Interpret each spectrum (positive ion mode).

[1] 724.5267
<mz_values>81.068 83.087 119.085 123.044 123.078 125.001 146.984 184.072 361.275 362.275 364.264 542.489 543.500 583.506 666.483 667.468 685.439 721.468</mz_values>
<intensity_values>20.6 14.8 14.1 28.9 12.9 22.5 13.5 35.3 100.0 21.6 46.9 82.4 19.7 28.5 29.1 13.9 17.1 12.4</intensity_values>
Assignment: Ion formula C41H75NO7P+; adduct and structure open. It comes off at 14.2 min.

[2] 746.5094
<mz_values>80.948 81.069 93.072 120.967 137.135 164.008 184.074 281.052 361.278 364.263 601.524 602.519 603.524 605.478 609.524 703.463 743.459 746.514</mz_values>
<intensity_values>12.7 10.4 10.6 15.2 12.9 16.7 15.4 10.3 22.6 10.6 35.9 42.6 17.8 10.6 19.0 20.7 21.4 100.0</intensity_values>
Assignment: A weak lead: PE O-36:5, C41H74NO7P, [M+Na]+. It comes off at 14.4 min.

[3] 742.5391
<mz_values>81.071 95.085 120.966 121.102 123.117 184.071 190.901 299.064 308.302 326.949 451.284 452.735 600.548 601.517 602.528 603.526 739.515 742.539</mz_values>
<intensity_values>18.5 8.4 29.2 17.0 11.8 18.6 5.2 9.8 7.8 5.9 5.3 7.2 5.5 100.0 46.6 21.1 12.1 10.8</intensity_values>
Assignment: Ion formula C41H77NO8P+; adduct and structure open. It comes off at 14.4 min.

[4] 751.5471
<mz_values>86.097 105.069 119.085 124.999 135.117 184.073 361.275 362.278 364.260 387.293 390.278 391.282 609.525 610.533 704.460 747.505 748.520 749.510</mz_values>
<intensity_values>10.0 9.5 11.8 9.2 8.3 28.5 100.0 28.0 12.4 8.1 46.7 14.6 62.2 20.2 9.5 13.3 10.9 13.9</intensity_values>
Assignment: Ion formula C43H77NO7P+; adduct and structure open. The selected precursor is its M+1 isotope peak. It comes off at 14.5 min.

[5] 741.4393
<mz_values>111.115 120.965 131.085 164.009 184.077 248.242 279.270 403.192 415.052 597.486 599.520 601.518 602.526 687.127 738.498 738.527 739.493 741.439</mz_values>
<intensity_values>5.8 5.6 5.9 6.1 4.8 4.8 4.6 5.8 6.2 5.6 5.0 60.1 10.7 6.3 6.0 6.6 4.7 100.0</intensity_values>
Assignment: By mass alone: 131.085 C10H11+. It comes off at 14.4 min.

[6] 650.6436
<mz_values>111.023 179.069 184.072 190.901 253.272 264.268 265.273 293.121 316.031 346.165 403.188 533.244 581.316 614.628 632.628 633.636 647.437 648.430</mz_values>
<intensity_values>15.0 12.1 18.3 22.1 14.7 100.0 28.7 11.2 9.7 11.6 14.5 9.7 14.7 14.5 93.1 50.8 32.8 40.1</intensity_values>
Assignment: Ion formula probably C42H84NO3+. It comes off at 14.2 min.

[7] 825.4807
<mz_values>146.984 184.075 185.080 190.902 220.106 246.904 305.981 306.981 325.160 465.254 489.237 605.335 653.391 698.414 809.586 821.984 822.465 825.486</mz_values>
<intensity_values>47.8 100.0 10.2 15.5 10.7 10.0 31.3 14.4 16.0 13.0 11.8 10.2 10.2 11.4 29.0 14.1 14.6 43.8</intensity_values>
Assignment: No annotation. It comes off at 14.2 min.

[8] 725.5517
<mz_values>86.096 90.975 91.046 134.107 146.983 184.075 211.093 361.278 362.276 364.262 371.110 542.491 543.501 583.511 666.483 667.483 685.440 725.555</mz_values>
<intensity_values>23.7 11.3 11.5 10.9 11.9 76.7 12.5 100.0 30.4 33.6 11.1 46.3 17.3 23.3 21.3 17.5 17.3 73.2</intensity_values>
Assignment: By mass alone: 86.096 C5H12N+. It comes off at 14.2 min.

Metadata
Organism or sample type: Homo sapiens
Acquired on: maXis 4G
Study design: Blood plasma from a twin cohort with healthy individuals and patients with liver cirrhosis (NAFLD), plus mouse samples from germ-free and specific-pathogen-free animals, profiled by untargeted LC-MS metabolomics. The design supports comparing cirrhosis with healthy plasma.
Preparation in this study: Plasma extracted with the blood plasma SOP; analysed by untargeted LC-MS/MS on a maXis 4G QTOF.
Clinical group: healthy
Material: blood plasma
Project: Nobel twin study blood plasma
MassIVE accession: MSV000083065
